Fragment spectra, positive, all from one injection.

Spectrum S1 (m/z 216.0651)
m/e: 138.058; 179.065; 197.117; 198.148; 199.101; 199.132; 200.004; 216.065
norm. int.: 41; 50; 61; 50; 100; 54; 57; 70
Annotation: Ion formula probably C10H11NNaO3+. This ion alone may not settle the call. Retention 140 s.

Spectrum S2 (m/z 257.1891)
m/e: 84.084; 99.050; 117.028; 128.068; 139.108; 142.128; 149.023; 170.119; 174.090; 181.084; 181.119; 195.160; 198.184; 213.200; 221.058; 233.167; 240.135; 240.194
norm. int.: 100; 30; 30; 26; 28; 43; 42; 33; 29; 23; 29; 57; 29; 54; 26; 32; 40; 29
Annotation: Mass differences fit CO2 to 213.200. Low-mass fragments fit 170.119 C9H16NO2+. No formula scored well. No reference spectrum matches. Retention 160 s.

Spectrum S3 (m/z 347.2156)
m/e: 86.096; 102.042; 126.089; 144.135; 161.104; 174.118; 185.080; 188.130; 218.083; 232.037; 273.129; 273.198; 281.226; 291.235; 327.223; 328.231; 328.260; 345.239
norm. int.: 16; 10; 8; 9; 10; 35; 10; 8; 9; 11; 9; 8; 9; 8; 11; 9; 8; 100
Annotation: Low-mass fragments fit 86.096 C5H12N+. Possible markers: 86.096 (leucine or isoleucine immonium). No formula scored well. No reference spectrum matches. Retention 162 s.

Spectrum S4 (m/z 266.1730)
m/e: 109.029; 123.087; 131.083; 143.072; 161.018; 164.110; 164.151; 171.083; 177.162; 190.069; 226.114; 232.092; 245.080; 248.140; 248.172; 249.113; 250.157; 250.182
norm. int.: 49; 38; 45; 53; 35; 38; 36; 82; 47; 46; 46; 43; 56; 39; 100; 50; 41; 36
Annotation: No formula scored well. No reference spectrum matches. Retention 166 s.

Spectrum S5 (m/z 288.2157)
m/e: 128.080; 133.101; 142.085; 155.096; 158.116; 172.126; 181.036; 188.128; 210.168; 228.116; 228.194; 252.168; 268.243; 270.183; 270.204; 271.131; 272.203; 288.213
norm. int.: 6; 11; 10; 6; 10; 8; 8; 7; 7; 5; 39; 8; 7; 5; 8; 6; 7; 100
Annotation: Mass differences fit H2O to 270.204, C2H4O2 to 228.194, C6H6 to 210.168. Ranked ion formulas (unconfirmed): C15H30NO4+, score 0.75. If right, neutral C15H29NO4, [M+H]+. If C15H30NO4+: fragments: 270.204 C15H28NO3+, 228.194 C13H26NO2+, 188.128 C9H18NO3+, 142.085 C7H12NO2+, 133.101 C10H13+. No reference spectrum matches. Retention 176 s.

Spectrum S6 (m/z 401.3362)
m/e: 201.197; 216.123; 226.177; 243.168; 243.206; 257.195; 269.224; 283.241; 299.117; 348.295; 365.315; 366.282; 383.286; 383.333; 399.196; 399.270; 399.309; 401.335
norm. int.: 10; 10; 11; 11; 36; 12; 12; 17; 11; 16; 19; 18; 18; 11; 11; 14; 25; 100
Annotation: Mass differences fit 2 H2O to 365.315. No formula scored well. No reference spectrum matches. Retention 205 s.

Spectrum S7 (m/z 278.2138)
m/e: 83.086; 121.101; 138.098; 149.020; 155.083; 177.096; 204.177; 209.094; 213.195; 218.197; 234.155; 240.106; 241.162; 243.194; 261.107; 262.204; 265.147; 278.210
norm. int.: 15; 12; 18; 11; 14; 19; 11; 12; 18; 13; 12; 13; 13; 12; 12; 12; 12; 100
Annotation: Ion formula probably C17H28NO2+. A better scan would help confirm this. Retention 221 s.

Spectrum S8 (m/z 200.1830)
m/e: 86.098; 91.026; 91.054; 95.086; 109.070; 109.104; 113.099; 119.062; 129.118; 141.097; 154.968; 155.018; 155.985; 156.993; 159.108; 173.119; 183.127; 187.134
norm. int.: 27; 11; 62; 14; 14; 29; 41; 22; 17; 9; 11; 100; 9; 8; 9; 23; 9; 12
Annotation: No formula scored well. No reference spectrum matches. Retention 229 s.

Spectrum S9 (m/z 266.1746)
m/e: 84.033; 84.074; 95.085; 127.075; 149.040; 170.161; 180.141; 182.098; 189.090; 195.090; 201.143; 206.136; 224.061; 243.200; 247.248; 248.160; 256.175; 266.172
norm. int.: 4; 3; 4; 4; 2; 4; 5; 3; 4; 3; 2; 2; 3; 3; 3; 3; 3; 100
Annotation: Ion formula probably C13H25NNaO3+. This ion alone may not settle the call. Retention 229 s.

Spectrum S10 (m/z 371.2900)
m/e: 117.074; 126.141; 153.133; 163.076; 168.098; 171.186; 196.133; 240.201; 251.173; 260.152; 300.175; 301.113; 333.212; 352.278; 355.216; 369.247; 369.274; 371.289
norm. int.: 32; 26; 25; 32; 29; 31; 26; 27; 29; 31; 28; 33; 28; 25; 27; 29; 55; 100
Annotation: Ion formula probably C20H39N2O4+. This ion alone may not settle the call. Retention 232 s.

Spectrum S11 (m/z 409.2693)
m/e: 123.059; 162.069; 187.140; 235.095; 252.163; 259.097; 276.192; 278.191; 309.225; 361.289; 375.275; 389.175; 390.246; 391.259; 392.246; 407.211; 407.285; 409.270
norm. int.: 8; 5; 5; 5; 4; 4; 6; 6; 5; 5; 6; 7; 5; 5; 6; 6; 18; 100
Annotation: Mass differences fit NH3 to 392.246, H2O to 391.259. No formula scored well. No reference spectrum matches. Retention 239 s.

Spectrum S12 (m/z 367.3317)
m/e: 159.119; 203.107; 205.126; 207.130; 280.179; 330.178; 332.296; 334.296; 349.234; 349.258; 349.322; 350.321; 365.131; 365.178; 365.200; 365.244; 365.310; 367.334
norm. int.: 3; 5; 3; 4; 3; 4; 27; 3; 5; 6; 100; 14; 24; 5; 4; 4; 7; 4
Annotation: Ion formula probably C22H43N2O2+. Retention 276 s.
Annotated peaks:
367.334 C22H43N2O2+ (precursor)
349.322 C22H41N2O+
332.296 C22H38NO+

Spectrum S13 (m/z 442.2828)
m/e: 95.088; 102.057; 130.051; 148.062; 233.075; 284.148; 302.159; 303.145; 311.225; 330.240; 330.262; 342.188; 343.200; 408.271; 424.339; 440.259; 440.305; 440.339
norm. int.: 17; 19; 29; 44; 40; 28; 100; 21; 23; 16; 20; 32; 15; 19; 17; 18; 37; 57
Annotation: No formula scored well. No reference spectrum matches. Retention 282 s.

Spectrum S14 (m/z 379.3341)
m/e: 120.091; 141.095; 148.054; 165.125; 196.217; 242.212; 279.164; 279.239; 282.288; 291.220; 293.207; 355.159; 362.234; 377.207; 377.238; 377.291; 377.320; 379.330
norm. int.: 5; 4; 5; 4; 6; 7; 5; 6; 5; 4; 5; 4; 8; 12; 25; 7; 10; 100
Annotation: No formula scored well. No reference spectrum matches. Retention 297 s.

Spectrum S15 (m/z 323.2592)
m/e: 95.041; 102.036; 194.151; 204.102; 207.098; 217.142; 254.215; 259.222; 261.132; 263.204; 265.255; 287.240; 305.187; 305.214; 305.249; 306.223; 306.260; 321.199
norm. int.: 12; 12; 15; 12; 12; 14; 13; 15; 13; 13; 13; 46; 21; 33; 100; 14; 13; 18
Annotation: Ion formula probably C20H35O3+. Retention 314 s.

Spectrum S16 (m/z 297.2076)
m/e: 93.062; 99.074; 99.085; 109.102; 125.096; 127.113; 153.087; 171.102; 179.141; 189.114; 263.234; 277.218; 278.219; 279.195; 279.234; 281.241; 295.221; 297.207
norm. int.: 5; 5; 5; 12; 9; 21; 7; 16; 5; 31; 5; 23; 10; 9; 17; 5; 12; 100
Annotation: Low-mass fragments fit 127.113 C8H15O+, 109.102 C8H13+. No formula scored well. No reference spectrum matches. Retention 330 s.

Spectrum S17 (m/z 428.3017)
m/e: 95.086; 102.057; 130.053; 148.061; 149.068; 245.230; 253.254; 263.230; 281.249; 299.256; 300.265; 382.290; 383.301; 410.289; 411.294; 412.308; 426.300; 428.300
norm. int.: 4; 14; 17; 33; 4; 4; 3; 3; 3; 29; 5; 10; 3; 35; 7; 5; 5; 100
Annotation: Ion formula probably C23H42NO6+. A better scan would help confirm this. Retention 346 s.
Annotated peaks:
428.300 C23H42NO6+ (precursor)
410.289 C23H40NO5+
299.256 C18H35O3+
281.249 C18H33O2+
253.254 C17H33O+
148.061 C5H10NO4+
95.086 C7H11+

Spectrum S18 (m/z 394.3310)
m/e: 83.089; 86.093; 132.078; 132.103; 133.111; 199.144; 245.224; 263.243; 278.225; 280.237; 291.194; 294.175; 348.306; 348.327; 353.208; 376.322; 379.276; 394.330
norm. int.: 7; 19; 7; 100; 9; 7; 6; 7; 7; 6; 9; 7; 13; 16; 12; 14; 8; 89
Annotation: Likely formula C24H43NO3 ([M+H]+, ion C24H44NO3+). Class: Carboxylic acids and derivatives. Retention 383 s.
Annotated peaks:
394.330 C24H44NO3+ (precursor)
376.322 C24H42NO2+
348.327 C23H42NO+
245.224 C18H29+
132.103 C6H14NO2+

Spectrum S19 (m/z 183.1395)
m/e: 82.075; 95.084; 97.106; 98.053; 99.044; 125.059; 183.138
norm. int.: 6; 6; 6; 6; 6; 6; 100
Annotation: Likely formula C11H18O2 ([M+H]+, ion C11H19O2+). A better scan would help confirm this. Retention 386 s.
Chance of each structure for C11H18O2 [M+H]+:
0.24 Linalyl formate, C=CC(C)(CCC=C(C)C)OC=O
0.04 methyl 3-ethenyl-2,5-dimethylhex-4-enoate, C=CC(C=C(C)C)C(C)C(=O)OC
0.03 3-ethyl-1,8-dimethyl-2,9-dioxabicyclo[3.3.1]non-7-ene, CCC1CC2CC=C(C)C(C)(O1)O2
0.69 other
Annotated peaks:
183.138 C11H19O2+ (precursor)
125.059 C7H9O2+
99.044 C5H7O2+
95.084 C7H11+

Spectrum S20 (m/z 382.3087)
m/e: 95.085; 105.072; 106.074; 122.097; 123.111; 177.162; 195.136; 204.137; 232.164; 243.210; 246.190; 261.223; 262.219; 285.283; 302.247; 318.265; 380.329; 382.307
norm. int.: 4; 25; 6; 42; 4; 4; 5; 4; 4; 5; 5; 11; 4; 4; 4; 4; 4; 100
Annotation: Tentatively the lipid FA 18:3 amide of phenethylamine (C26H39NO, [M+H]+). Retention 396 s.
Annotated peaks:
382.307 C26H40NO+ (precursor)
302.247 C20H32NO+
262.219 C17H28NO+
261.223 C18H29O+
243.210 C18H27+
204.137 C13H18NO+
177.162 C13H21+
122.097 C8H12N+
95.085 C7H11+

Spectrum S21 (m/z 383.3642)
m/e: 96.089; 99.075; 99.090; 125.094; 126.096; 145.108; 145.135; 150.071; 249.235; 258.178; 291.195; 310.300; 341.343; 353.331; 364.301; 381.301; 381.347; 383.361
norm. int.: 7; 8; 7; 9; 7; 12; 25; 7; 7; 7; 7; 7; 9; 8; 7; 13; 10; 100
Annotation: Low-mass fragments fit 99.090 C5H11N2+. No formula scored well. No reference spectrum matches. Retention 418 s.

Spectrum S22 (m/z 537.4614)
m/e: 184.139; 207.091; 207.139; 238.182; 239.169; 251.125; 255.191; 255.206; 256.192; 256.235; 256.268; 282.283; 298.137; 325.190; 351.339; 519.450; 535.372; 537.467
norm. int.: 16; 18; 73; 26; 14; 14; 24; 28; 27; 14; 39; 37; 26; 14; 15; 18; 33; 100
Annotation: Mass differences fit H2O to 519.450. No formula scored well. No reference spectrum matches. Retention 436 s.

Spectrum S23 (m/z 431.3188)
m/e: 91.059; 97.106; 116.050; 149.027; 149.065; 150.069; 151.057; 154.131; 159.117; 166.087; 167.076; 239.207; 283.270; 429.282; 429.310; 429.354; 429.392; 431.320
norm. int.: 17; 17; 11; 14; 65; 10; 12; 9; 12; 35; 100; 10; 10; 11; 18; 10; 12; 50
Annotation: Low-mass fragments fit 116.050 C8H6N+. No formula scored well. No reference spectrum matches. Retention 438 s.

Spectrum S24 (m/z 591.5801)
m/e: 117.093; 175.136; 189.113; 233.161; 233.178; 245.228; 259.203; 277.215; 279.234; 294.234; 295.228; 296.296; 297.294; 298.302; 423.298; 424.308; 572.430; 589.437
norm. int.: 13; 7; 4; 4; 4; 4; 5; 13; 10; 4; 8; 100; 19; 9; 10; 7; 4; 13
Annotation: The ion at 296.296 would be the monomer if this is a proton-bound dimer. Low-mass fragments fit 117.093 C6H13O2+. Ranked ion formulas (unconfirmed): C38H75N2O2+, score 0.35. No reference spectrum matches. Retention 451 s.

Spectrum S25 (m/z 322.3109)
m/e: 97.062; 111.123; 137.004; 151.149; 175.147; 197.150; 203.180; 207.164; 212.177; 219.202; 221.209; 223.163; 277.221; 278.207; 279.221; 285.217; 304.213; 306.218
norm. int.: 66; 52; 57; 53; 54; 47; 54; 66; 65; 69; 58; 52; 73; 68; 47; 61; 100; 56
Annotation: Low-mass fragments fit 151.149 C11H19+. No formula scored well. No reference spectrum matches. Retention 452 s.

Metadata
Species: Homo sapiens
Mass spectrometer: maXis
Clinical group: deceased
Method: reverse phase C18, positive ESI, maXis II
Treatment: decomposition of donor body outdoors
Extract: 80% methanol
Material: skin swab
Dataset: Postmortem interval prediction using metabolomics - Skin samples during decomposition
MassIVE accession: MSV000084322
